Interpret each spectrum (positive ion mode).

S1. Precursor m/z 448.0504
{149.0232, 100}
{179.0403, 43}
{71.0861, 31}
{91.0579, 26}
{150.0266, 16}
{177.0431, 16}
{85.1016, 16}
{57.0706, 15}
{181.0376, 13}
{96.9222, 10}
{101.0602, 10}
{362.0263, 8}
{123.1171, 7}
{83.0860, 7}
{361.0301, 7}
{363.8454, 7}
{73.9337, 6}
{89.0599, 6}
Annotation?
Fragments with one fitting formula: 149.0232 C8H5O3+, 123.1171 C9H15+, 101.0602 C5H9O2+, 89.0599 C4H9O2+, 85.1016 C6H13+, 83.0860 C6H11+, 71.0861 C5H11+. Commonly read as 149.0232 (phthalate), though other structures fit. Formula: undetermined. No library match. RT = 31.7 min

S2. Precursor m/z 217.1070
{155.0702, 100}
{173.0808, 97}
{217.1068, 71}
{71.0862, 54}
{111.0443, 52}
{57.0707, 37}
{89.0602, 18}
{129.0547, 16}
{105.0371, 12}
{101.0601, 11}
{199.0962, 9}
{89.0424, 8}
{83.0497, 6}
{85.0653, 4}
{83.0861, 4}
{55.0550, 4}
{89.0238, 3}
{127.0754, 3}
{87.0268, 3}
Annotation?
Tentatively Lactone G (AA-DEG), O=C1CCCCC(=O)OCCOCCO1 or a related isomer (C10H16O5, [M+H]+). Estimated probability 0.60. RT = 32.9 min.
Chance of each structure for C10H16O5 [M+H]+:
Lactone G (AA-DEG), O=C1CCCCC(=O)OCCOCCO1, p=0.30
something else, p=0.70
Annotated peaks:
55.0550 C4H7+
57.0707 C4H9+
71.0862 C5H11+
83.0497 C5H7O+
83.0861 C6H11+
85.0653 C5H9O+
89.0602 C4H9O2+
101.0601 C5H9O2+
111.0443 C6H7O2+
129.0547 C6H9O3+ (C4H8O2 lost)
155.0702 C8H11O3+ (C2H6O2 lost)
173.0808 C8H13O4+ (C2H4O lost)
199.0962 C10H15O4+ (H2O lost)
217.1068 precursor

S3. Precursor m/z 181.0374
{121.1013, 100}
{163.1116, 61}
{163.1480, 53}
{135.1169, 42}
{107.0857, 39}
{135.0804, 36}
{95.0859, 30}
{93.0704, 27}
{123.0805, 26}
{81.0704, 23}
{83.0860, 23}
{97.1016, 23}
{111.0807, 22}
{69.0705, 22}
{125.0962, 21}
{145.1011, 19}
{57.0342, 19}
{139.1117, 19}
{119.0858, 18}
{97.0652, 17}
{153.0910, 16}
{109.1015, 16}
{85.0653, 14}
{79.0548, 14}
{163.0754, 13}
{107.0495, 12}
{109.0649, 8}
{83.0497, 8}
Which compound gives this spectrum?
Fragments with one fitting formula: 107.0495 C7H7O+. Formula: undetermined. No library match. RT = 32.4 min

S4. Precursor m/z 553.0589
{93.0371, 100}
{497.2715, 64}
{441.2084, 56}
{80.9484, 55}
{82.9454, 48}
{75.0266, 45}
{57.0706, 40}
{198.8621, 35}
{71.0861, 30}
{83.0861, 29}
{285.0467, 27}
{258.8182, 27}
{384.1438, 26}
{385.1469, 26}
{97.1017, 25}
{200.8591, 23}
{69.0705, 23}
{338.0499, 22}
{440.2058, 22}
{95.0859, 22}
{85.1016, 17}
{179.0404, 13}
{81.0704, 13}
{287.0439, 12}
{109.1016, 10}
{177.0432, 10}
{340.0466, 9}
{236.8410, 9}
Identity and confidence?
Fragments with one fitting formula: 109.1016 C8H13+, 97.1017 C7H13+, 95.0859 C7H11+, 85.1016 C6H13+, 83.0861 C6H11+, 81.0704 C6H9+, 71.0861 C5H11+, 69.0705 C5H9+. Formula: undetermined. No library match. RT = 30.3 min

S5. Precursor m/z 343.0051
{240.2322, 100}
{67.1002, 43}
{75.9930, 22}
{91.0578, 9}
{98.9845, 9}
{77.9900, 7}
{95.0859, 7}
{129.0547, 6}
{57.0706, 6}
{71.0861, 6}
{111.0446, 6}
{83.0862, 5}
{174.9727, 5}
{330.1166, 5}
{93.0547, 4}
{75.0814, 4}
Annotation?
Fragments with one fitting formula: 129.0547 C6H9O3+, 111.0446 C6H7O2+, 95.0859 C7H11+, 71.0861 C5H11+. Formula: undetermined. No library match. RT = 30.8 min

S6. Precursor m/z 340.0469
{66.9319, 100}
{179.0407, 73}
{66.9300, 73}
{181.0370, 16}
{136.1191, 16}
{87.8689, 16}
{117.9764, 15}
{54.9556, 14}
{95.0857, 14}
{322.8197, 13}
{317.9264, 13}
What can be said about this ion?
Reads as inorganic or metal-containing ion. Estimated probability 0.65. RT = 33.5 min

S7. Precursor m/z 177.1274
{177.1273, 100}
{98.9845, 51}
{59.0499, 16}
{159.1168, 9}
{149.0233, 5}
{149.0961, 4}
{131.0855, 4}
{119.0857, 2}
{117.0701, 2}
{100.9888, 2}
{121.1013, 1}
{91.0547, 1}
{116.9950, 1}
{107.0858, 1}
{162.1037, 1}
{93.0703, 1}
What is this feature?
The ion is C12H17O+. RT = 33.0 min

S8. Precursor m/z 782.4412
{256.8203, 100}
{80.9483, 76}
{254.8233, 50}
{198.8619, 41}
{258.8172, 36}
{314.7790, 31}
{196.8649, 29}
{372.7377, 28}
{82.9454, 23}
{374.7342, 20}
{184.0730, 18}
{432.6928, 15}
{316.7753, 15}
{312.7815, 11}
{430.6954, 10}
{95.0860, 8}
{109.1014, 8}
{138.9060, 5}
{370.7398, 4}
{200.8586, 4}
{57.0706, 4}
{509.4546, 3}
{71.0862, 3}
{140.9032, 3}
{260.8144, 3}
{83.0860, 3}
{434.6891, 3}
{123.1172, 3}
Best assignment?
Fragments with one fitting formula: 109.1014 C8H13+, 95.0860 C7H11+. Formula: undetermined. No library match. RT = 30.3 min

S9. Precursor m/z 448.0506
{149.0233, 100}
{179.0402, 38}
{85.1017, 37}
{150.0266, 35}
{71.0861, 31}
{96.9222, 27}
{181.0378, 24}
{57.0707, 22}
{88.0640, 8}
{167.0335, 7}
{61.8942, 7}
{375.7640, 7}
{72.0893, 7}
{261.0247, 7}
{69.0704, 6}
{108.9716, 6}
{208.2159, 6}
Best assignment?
Fragments with one fitting formula: 149.0233 C8H5O3+, 85.1017 C6H13+, 71.0861 C5H11+, 69.0704 C5H9+. Commonly read as 149.0233 (phthalate), though other structures fit. Tentative formulas, best first: C23H15ClN3O3S+, score 0.09. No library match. RT = 32.3 min

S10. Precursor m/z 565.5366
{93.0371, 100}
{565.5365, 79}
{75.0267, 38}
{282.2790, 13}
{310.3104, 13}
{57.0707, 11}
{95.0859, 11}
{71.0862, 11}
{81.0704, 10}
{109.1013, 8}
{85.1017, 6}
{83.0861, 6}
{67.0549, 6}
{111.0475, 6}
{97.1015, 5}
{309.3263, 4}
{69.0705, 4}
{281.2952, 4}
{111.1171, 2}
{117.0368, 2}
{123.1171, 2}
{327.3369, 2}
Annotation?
Fragments with one fitting formula: 109.1013 C8H13+, 95.0859 C7H11+, 85.1017 C6H13+, 83.0861 C6H11+, 81.0704 C6H9+, 67.0549 C5H7+. Tentative formulas, best first: C37H73OS+, score 0.34. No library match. RT = 32.3 min

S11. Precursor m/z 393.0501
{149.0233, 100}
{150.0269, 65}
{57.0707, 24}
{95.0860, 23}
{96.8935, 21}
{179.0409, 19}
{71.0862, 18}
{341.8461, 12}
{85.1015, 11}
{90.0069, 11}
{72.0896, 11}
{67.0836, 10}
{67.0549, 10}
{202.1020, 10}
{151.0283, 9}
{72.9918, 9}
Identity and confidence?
Fragments with one fitting formula: 149.0233 C8H5O3+, 95.0860 C7H11+, 85.1015 C6H13+, 72.9918 C2HO3+, 67.0549 C5H7+. Commonly read as 149.0233 (phthalate), though other structures fit. Formula: undetermined. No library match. RT = 31.4 min

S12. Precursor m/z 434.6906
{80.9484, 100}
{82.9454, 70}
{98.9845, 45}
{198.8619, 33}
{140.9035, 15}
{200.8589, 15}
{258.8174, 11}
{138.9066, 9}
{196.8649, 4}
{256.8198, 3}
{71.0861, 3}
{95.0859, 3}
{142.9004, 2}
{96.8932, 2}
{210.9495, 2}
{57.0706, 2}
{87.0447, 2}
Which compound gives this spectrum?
Reads as inorganic or metal-containing ion. Estimated probability 0.80. RT = 33.4 min

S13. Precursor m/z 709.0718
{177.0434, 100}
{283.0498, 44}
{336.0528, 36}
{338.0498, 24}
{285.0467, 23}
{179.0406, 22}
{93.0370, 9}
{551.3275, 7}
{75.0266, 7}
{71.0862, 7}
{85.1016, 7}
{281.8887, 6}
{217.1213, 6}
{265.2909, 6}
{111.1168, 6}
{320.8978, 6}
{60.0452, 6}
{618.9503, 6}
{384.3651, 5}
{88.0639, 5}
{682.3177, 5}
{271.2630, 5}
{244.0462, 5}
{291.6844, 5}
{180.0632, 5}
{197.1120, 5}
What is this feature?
Fragments with one fitting formula: 111.1168 C8H15+, 85.1016 C6H13+. Formula: undetermined. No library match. RT = 30.4 min

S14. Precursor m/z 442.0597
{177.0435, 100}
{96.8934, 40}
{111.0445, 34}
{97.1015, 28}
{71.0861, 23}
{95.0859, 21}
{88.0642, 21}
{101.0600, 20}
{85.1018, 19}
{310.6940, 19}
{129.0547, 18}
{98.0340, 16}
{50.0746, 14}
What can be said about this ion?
Fragments with one fitting formula: 129.0547 C6H9O3+, 111.0445 C6H7O2+, 101.0600 C5H9O2+, 97.1015 C7H13+, 95.0859 C7H11+, 85.1018 C6H13+, 71.0861 C5H11+. Formula: undetermined. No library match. RT = 33.3 min

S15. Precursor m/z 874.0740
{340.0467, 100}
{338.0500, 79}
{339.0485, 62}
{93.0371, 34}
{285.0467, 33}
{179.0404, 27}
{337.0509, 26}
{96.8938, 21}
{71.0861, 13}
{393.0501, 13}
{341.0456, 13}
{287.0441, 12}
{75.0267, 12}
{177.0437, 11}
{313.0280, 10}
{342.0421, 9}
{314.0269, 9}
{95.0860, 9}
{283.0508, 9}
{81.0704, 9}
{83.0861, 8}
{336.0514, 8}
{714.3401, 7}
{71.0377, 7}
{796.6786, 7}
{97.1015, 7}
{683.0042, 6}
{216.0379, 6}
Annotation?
Fragments with one fitting formula: 97.1015 C7H13+, 95.0860 C7H11+, 83.0861 C6H11+, 81.0704 C6H9+, 71.0861 C5H11+. Formula: undetermined. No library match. RT = 33.2 min

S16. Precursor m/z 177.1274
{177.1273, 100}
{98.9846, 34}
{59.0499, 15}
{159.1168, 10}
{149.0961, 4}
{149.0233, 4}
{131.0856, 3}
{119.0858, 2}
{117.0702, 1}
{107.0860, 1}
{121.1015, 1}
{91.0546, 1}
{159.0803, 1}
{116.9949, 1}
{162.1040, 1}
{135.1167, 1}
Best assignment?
The ion is C12H17O+. RT = 31.3 min

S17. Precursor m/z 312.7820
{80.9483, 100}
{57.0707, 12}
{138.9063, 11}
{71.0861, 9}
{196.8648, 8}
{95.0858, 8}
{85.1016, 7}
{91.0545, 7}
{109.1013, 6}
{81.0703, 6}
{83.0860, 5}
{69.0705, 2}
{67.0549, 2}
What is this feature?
Reads as salt cluster ion (Cl5Na6+). Estimated probability 0.88. RT = 30.8 min

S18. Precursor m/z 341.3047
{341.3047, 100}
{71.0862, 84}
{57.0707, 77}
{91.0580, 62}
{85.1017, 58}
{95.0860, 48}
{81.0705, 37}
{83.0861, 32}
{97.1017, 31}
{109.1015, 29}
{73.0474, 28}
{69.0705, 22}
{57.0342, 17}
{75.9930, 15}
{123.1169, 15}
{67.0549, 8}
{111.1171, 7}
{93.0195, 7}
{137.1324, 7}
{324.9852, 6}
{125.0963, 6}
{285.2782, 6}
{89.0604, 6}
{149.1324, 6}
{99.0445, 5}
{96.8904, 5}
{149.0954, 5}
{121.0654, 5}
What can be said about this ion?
Probably MG 18:0, C21H42O4, as [M+H-H2O]+. Estimated probability 0.82. RT = 32.1 min.
Annotated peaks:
57.0342 C3H5O+
57.0707 C4H9+
67.0549 C5H7+
69.0705 C5H9+
71.0862 C5H11+
81.0705 C6H9+
83.0861 C6H11+
85.1017 C6H13+
95.0860 C7H11+
97.1017 C7H13+
99.0445 C5H7O2+
109.1015 C8H13+
111.1171 C8H15+
121.0654 C8H9O+
123.1169 C9H15+
125.0963 C8H13O+
137.1324 C10H17+
149.1324 C11H17+
341.3047 precursor

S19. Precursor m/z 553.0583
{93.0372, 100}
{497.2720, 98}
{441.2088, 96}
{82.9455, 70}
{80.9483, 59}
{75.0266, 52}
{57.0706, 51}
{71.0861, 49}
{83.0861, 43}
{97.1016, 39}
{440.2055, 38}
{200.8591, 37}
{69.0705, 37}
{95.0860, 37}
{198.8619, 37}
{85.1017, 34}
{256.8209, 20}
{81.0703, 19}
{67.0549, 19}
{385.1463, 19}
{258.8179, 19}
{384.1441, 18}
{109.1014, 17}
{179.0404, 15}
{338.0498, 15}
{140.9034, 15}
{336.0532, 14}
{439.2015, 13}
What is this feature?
Fragments with one fitting formula: 109.1014 C8H13+, 97.1016 C7H13+, 95.0860 C7H11+, 85.1017 C6H13+, 83.0861 C6H11+, 81.0703 C6H9+, 71.0861 C5H11+, 69.0705 C5H9+. Formula: undetermined. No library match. RT = 31.8 min

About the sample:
Study organism: Bathymodiolus antarcticus|1684310
Acquired on: Q Exactive
Preparation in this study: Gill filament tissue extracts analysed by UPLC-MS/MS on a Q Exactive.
Material: gill filament
Data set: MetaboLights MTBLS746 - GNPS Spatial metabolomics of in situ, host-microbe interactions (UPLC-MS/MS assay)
Tags: GNPS Metabolomics MetaboLights
